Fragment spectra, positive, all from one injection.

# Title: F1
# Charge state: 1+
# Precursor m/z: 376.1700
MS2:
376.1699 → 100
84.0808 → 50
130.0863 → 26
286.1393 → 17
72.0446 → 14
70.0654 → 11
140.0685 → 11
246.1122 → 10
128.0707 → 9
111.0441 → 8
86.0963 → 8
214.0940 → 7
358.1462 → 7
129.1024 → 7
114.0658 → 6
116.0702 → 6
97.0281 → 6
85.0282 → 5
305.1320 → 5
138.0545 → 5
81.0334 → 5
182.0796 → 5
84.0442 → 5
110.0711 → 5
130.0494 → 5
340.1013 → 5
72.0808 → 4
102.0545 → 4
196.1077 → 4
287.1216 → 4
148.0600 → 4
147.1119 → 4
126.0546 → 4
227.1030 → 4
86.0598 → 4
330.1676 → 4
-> Small ions: 130.0863 C6H12NO2+, 129.1024 C6H13N2O+, 128.0707 C6H10NO2+, 111.0441 C6H7O2+, 86.0963 C5H12N+, 84.0808 C5H10N+, 72.0446 C3H6NO+, 70.0654 C4H8N+. Often a marker: 86.0963 (leucine or isoleucine immonium), 84.0808 (lysine or pipecolate immonium), 70.0654 (proline immonium); isomers are possible. Formula candidates: C15H26N3O8+ 0.38; C19H26N3O3S+ 0.15. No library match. RT = 0.3 min

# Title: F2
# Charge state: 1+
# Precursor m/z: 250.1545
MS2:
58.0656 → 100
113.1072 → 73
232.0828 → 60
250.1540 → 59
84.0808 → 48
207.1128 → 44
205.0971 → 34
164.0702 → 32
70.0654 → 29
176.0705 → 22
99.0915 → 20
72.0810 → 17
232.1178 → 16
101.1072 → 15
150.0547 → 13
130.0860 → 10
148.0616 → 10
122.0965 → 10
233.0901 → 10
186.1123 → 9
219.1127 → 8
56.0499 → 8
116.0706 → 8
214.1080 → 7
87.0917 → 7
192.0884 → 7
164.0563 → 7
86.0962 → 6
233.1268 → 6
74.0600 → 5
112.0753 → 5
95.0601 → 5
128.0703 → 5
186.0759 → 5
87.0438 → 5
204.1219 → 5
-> Mass differences fit C2H7N to 205.0971. Best ion formula, uncertain: C13H20N3O2+. RT = 0.4 min

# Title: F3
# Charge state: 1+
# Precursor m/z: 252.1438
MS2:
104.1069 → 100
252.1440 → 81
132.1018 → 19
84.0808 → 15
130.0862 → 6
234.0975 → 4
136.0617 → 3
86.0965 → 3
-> C10H22NO6+; most likely C10H22NO6 as [M]+. No structure assigned. A better scan would help confirm this. RT = 0.3 min.
Structure candidates for C10H22NO6 [M]+, most likely first: C[N+](C)(C)CCOC(=O)C(O)C(O)C(O)CO (in silico) 0.14; something else 0.86

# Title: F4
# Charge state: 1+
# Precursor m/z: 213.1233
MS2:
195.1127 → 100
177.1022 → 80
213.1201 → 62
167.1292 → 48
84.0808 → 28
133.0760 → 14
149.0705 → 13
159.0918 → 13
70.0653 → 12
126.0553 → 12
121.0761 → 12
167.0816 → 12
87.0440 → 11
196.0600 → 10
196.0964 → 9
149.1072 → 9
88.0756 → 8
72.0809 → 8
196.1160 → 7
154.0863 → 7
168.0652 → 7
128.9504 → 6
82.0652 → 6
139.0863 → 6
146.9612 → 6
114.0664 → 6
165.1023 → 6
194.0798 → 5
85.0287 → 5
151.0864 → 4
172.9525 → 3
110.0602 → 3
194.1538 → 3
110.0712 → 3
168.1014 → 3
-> Mass differences fit H2O to 195.1127, 2 H2O to 177.1022, 3 H2O to 159.0918, C5H7NO3 to 84.0808. Small ions: 167.1292 C8H15N4+, 167.0816 C8H11N2O2+, 149.1072 C9H13N2+, 126.0553 C6H8NO2+, 121.0761 C7H9N2+, 87.0440 C4H7O2+, 84.0808 C5H10N+, 70.0653 C4H8N+. Often a marker: 84.0808 (lysine or pipecolate immonium); isomers are possible. Formula: undetermined. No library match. RT = 0.5 min

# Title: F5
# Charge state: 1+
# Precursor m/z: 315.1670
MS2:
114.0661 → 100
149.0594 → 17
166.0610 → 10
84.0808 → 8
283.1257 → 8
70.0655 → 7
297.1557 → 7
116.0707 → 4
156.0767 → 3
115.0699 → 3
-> Main product ions: 166.0610 C7H8N3O2+, 149.0594 C9H9O2+, 114.0661 C4H8N3O+, 84.0808 C5H10N+. C13H23N4O5+; most likely C13H22N4O5 as [M+H]+. No structure assigned. RT = 0.6 min

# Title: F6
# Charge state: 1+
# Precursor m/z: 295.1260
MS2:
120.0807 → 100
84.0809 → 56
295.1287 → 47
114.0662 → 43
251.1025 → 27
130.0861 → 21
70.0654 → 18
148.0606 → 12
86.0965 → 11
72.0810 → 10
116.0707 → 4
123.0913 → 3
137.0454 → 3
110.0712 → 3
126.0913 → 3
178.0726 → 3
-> Fragment formulas: 251.1025 C12H15N2O4+, 120.0807 C8H10N+, 84.0809 C5H10N+. Best ion formula, uncertain: C14H19N2O5+. RT = 0.5 min

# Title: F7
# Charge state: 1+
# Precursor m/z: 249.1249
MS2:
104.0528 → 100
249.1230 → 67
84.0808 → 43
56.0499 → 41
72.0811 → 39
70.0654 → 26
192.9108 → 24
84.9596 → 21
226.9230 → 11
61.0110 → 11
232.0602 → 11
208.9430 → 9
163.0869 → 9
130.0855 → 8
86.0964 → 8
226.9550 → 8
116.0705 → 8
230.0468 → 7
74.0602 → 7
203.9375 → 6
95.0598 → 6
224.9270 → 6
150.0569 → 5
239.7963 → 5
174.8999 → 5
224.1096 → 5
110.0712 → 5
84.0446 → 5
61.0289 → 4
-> Small ions: 116.0705 C5H10NO2+, 86.0964 C5H12N+, 84.0808 C5H10N+, 74.0602 C3H8NO+, 72.0811 C4H10N+, 70.0654 C4H8N+, 56.0499 C3H6N+. Often a marker: 84.0808 (lysine or pipecolate immonium), 70.0654 (proline immonium); isomers are possible. Formula: undetermined. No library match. RT = 0.6 min

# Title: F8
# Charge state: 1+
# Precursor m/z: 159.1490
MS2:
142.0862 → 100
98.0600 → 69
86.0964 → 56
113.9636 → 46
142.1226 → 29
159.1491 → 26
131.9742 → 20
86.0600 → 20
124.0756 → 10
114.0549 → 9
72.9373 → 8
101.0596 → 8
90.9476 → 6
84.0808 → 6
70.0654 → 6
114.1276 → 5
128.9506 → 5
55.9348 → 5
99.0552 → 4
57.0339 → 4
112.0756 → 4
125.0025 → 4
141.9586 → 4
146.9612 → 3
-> Mass differences fit NH3 to 142.1226. Best structure, with high confidence: C3:0 Cadaverine, CCC(=O)NCCCCCN (C8H18N2O, [M+H]+). Some main peaks are unassigned, so the spectrum may be mixed. RT = 0.4 min

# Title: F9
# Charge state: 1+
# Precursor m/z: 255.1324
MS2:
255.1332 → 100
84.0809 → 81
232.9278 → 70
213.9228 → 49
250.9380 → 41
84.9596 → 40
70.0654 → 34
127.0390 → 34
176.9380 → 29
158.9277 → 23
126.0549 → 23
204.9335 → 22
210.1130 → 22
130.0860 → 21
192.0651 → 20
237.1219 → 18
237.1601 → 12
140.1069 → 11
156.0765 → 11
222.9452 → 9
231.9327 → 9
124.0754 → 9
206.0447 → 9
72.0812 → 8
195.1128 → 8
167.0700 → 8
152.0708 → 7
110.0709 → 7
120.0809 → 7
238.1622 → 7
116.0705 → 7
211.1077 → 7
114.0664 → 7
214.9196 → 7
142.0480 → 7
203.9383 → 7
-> Mass differences fit H2O to 237.1219. Best ion formula, uncertain: C12H19N2O4+. A better scan would help confirm this. RT = 0.6 min

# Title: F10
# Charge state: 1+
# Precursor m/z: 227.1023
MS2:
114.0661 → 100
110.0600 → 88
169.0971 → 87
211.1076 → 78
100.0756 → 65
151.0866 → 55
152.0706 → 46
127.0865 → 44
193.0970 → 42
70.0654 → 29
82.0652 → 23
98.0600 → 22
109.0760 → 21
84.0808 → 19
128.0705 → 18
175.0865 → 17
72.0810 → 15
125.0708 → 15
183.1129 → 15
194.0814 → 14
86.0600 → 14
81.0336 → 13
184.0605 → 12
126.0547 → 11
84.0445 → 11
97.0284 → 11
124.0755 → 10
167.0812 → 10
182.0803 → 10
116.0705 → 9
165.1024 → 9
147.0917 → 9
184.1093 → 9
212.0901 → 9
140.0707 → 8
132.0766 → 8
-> Mass differences fit CO2 to 183.1129, C2H5NO2 to 152.0706, C5H7NO3 to 98.0600. Peaks explained: 169.0971 C8H13N2O2+, 152.0706 C8H10NO2+, 151.0866 C8H11N2O+, 127.0865 C6H11N2O+, 110.0600 C6H8NO+, 100.0756 C5H10NO+. Ion formula C10H15N2O4+; adduct and structure open. RT = 0.4 min

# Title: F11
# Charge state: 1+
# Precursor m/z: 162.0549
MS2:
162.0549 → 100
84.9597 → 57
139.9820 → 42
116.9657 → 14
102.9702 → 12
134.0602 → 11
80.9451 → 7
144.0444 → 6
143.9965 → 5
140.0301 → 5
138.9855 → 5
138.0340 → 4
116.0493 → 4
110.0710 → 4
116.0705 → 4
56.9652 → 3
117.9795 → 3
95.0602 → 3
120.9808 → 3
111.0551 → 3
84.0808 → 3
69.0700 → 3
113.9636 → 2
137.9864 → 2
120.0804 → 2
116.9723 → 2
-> Mass differences fit H2O to 144.0444, CO to 134.0602. Fragment formulas: 144.0444 C9H6NO+, 134.0602 C8H8NO+. C9H8NO2+; most likely C9H7NO2 as [M+H]+. No structure assigned. Some main peaks are unassigned, so the spectrum may be mixed. RT = 0.5 min

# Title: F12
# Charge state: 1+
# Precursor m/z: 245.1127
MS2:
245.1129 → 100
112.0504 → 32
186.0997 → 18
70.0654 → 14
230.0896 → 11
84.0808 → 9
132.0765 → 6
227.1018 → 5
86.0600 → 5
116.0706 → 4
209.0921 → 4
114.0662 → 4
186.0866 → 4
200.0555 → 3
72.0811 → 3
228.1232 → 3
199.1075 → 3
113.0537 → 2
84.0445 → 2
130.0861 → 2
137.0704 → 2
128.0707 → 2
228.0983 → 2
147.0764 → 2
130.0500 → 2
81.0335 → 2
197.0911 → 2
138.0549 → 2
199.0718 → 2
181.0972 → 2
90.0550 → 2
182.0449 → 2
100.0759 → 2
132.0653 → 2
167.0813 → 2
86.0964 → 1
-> Mass differences fit H2O to 227.1018, 2 H2O to 209.0921, C2H7N to 200.0555, C5H7NO3 to 116.0706. C10H17N2O5+; most likely C10H16N2O5 as [M+H]+. No structure assigned. Class: Carboxylic acids and derivatives. RT = 0.3 min.
Structure candidates for C10H16N2O5 [M+H]+, most likely first: Prolylglutamic acid, O=C(O)CCC(NC(=O)C1CCCN1)C(=O)O 0.23; Glu-Pro, NC(CCC(=O)O)C(=O)N1CCCC1C(=O)O 0.04; something else 0.73

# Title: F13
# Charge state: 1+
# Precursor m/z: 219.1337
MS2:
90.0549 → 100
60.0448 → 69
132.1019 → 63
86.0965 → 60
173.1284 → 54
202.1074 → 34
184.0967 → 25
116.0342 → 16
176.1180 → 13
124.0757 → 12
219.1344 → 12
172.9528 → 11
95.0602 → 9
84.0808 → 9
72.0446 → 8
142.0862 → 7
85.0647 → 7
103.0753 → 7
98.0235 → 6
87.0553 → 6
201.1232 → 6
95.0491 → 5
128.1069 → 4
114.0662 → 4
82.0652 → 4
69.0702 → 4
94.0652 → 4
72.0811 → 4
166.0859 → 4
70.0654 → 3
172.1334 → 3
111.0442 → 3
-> Mass differences fit NH3 to 202.1074, H2O + NH3 to 184.0967, CH2O2 to 173.1284. [M+H]+ of C9H18N2O4; a weak lead is Serylleucine, CC(C)CC(NC(=O)C(N)CO)C(=O)O or something close to it. Class: Carboxylic acids and derivatives. RT = 0.5 min.
Structure candidates for C9H18N2O4 [M+H]+, most likely first: Serylleucine, CC(C)CC(NC(=O)C(N)CO)C(=O)O 0.20; Ser-Ile, CCC(C)C(NC(=O)C(N)CO)C(=O)O 0.19; something else 0.61

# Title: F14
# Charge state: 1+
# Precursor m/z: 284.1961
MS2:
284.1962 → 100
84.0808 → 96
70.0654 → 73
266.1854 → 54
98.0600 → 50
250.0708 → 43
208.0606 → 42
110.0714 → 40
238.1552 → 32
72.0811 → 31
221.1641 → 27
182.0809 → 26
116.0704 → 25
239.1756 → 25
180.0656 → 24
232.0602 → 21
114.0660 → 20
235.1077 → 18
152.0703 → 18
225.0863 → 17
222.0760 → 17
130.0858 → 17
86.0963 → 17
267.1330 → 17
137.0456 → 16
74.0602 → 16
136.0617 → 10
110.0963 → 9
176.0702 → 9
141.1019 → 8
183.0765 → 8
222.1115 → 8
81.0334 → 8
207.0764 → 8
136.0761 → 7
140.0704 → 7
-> Mass differences fit H2O to 266.1854, CH3NO to 239.1756, C2H6O to 238.1552. Best ion formula, uncertain: C14H26N3O3+. RT = 0.5 min

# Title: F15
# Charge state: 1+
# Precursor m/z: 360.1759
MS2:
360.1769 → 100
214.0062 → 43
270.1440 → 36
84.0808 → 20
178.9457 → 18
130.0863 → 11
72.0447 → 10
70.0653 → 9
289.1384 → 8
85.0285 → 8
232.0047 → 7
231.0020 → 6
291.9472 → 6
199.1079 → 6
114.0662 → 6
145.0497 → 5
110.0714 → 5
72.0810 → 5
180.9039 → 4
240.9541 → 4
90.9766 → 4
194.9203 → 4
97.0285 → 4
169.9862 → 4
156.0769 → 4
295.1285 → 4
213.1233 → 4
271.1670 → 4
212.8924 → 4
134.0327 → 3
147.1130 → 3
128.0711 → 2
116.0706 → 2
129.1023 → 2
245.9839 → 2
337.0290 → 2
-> Best ion formula, uncertain: C15H26N3O7+. The call may need more than this one scan. RT = 0.3 min

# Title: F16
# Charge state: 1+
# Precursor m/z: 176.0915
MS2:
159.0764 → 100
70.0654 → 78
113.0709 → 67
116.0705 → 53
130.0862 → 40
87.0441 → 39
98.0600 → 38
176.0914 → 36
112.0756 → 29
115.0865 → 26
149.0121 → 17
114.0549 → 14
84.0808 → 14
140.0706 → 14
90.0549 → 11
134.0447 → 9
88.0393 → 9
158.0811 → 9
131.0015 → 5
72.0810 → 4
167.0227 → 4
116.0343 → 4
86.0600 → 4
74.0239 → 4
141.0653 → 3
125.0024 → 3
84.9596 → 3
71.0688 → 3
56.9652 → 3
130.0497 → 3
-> Mass differences fit 2 H2O to 140.0706, CH2O2 to 130.0862, C2H4O2 to 116.0705, CH2O2 + H2O to 112.0756. C7H14NO4+; most likely C7H13NO4 as [M+H]+. No structure assigned. RT = 0.3 min.
Structure candidates for C7H13NO4 [M+H]+, most likely first: CC(CC(=O)O)NC(C)C(=O)O 0.24; Spermidic acid, O=C(O)CCCNCCC(=O)O 0.11; something else 0.65

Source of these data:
Organism or sample type: Mus musculus
Acquired on: Q Exactive
Preparation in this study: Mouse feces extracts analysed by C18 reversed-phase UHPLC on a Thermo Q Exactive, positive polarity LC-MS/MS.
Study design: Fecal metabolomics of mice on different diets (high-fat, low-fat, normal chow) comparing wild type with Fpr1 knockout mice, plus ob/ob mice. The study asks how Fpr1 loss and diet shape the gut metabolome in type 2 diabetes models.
Material: feces
Medium: normal chow diet
Genotype: Fpr1 knockout
Data set: SEED - Fpr1
Accession: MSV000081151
